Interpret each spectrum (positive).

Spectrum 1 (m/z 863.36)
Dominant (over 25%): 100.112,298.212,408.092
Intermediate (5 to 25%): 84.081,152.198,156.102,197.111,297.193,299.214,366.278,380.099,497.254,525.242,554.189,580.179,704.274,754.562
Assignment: Low-mass fragments fit 156.102 C8H14NO2+, 100.112 C6H14N+, 84.081 C5H10N+. Commonly read as 84.081 (lysine or pipecolate immonium), though other structures fit. tR 11.6 min.

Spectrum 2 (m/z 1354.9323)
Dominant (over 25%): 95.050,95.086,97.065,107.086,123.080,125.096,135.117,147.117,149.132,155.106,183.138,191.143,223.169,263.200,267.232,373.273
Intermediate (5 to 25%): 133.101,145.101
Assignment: Low-mass fragments fit 135.117 C10H15+, 125.096 C8H13O+, 107.086 C8H11+, 97.065 C6H9O+, 95.050 C6H7O+. tR 11.7 min.

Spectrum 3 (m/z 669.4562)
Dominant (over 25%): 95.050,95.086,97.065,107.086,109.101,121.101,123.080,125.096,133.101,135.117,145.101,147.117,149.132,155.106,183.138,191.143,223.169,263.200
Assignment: Low-mass fragments fit 147.117 C11H15+, 107.086 C8H11+, 97.065 C6H9O+, 95.086 C7H11+, 95.050 C6H7O+. tR 11.7 min.

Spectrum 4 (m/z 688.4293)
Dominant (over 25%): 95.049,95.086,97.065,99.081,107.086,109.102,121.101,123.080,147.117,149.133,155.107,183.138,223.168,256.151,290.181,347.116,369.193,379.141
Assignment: Low-mass fragments fit 149.133 C11H17+, 107.086 C8H11+, 99.081 C6H11O+, 97.065 C6H9O+, 95.086 C7H11+. tR 11.8 min.

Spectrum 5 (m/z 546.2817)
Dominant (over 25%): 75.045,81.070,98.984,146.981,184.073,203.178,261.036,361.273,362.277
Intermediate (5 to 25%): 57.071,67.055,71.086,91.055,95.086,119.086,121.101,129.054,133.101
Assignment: Low-mass fragments fit 133.101 C10H13+, 95.086 C7H11+, 81.070 C6H9+, 75.045 C3H7O2+, 71.086 C5H11+. tR 11.8 min.

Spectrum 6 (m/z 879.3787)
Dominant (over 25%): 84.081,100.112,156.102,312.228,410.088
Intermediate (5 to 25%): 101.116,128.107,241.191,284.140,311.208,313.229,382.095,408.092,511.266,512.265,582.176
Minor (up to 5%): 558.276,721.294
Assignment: Low-mass fragments fit 100.112 C6H14N+, 84.081 C5H10N+. Commonly read as 84.081 (lysine or pipecolate immonium), though other structures fit. tR 11.8 min.

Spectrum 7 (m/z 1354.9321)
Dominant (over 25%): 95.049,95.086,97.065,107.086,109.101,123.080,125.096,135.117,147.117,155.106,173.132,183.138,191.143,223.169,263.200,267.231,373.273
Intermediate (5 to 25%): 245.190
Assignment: Low-mass fragments fit 147.117 C11H15+, 107.086 C8H11+, 97.065 C6H9O+, 95.086 C7H11+, 95.049 C6H7O+. tR 11.9 min.

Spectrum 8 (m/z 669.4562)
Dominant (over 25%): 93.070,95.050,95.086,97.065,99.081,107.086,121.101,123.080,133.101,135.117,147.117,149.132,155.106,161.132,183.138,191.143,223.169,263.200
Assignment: Low-mass fragments fit 123.080 C8H11O+, 107.086 C8H11+, 97.065 C6H9O+, 95.086 C7H11+, 95.050 C6H7O+. tR 11.9 min.

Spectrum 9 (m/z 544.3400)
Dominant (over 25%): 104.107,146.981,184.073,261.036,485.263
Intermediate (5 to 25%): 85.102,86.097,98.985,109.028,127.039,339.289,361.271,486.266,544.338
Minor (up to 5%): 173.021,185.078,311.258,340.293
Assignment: Low-mass fragments fit 109.028 C6H5O2+, 104.107 C5H14NO+, 86.097 C5H12N+, 85.102 C6H13+. Commonly read as 104.107 (choline), though other structures fit. tR 11.9 min.

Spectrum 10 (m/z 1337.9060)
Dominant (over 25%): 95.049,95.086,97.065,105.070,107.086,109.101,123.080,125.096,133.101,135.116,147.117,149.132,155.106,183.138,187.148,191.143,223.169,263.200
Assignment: Low-mass fragments fit 149.132 C11H17+, 107.086 C8H11+, 97.065 C6H9O+, 95.086 C7H11+, 95.049 C6H7O+. tR 12.0 min.

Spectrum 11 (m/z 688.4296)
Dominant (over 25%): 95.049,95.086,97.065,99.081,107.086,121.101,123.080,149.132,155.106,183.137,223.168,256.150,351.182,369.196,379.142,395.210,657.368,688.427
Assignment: Low-mass fragments fit 121.101 C9H13+, 107.086 C8H11+, 99.081 C6H11O+, 97.065 C6H9O+, 95.049 C6H7O+. tR 12.0 min.

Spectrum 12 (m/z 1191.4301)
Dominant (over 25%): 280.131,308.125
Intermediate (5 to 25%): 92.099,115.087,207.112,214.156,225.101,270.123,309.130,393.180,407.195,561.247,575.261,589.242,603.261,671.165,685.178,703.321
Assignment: Low-mass fragments fit 115.087 C5H11N2O+. tR 12.1 min.

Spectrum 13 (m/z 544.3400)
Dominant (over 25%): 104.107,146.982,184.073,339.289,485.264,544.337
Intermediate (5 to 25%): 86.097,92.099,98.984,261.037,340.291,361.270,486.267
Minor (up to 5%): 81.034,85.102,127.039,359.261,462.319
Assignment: Low-mass fragments fit 104.107 C5H14NO+, 86.097 C5H12N+. Commonly read as 104.107 (choline), though other structures fit. tR 12.1 min.

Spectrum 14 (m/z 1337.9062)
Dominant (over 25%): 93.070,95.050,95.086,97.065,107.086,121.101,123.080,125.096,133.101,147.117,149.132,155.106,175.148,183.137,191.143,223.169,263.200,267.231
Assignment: Low-mass fragments fit 149.132 C11H17+, 147.117 C11H15+, 107.086 C8H11+, 97.065 C6H9O+, 95.086 C7H11+. tR 12.2 min.

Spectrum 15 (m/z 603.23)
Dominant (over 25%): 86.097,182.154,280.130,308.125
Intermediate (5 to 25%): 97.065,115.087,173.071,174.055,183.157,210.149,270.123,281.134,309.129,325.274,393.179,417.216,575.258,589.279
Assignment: Low-mass fragments fit 115.087 C5H11N2O+, 97.065 C6H9O+, 86.097 C5H12N+. tR 12.2 min.

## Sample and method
Organism or sample type: Theonella swinhoei
Mass spectrometer: Q Exactive
Preparation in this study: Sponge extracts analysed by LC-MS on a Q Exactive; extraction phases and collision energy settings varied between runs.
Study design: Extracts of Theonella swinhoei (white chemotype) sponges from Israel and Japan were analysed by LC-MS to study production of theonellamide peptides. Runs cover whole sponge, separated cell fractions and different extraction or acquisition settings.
Material: sponge tissue
Title: Theonella swinhoei (white chemotype)
Accession: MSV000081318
